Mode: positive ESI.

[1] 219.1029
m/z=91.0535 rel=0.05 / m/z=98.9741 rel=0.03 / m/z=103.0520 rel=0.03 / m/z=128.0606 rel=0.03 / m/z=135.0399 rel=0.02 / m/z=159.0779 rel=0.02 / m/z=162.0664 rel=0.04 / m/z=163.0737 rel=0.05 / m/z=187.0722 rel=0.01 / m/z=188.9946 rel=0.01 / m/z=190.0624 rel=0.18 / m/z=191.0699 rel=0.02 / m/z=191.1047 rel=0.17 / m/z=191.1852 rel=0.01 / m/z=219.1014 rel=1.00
The ion is C13H15O3+. Eluted at 422 s.
Assigned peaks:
91.0535 C7H7+ loss of C6H8O3
128.0606 C10H8+•
162.0664 C10H10O2+•
163.0737 C10H11O2+ loss of C3H4O
191.0699 C11H11O3+ loss of C2H4
191.1047 C12H15O2+ loss of CO
219.1014 C13H15O3+ (precursor)

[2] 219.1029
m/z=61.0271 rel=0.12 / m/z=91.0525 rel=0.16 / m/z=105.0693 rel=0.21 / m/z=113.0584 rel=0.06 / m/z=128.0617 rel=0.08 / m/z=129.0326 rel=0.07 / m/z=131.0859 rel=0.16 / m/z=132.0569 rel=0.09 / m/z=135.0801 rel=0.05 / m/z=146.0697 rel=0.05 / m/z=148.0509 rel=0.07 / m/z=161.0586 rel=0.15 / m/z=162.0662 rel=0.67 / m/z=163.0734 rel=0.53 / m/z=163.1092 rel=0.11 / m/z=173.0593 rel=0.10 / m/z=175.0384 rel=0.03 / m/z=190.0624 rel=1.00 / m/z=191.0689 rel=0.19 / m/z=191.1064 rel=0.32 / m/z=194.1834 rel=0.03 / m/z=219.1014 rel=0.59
The ion is C13H15O3+. Eluted at 422 s.
Candidates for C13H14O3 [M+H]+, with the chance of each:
5-hydroxy-7-methyl-4-propylchromen-2-one, CCCc1cc(=O)oc2cc(C)cc(O)c12 (0.06)
CC1(C)C(=O)CC2C(=O)C3C(=O)C=CC3C21 (0.05)
7-hydroxy-5-methyl-4-propylchromen-2-one, CCCc1cc(=O)oc2cc(O)cc(C)c12 (0.05)
Penicitor B, CCCc1cc(O)cc2oc(C)cc(=O)c12 (0.04)
none of these (0.80)
Assigned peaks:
61.0271 C2H5O2+ loss of C11H10O
105.0693 C8H9+ loss of C5H6O3
113.0584 C6H9O2+ loss of C7H6O
129.0326 C9H5O+ loss of C4H10O2
135.0801 C9H11O+ loss of C4H4O2
161.0586 C10H9O2+ loss of C3H6O
162.0662 C10H10O2+•
163.0734 C10H11O2+ loss of C3H4O
173.0593 C11H9O2+ loss of C2H6O
191.0689 C11H11O3+ loss of C2H4
191.1064 C12H15O2+ loss of CO
219.1014 C13H15O3+ (precursor)

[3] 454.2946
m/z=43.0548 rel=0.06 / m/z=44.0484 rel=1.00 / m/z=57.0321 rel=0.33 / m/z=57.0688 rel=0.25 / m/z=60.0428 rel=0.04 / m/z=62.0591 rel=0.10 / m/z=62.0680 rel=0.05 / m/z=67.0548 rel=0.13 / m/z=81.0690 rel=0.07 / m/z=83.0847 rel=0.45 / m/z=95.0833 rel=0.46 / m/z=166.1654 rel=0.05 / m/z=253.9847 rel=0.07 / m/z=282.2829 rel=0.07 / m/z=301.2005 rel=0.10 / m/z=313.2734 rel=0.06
Tentatively the lipid LPE 16:0 (C21H44NO7P, [M+H]+). Eluted at 422 s.
Assigned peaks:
43.0548 C3H7+
44.0484 C2H6N+
57.0321 C3H5O+
57.0688 C4H9+
62.0591 C2H8NO+
67.0548 C5H7+
81.0690 C6H9+
83.0847 C6H11+
313.2734 C19H37O3+ loss of C2H8NO4P

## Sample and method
Organism: Aspergillus parvulus
MS platform: 6545 Q-TOF LC/MS
Sample: setting: agar plate screening; medium: malt extract autolysate agar; strain: IBT 22039
Project: Production of fungal quinones - problems and prospects MS data
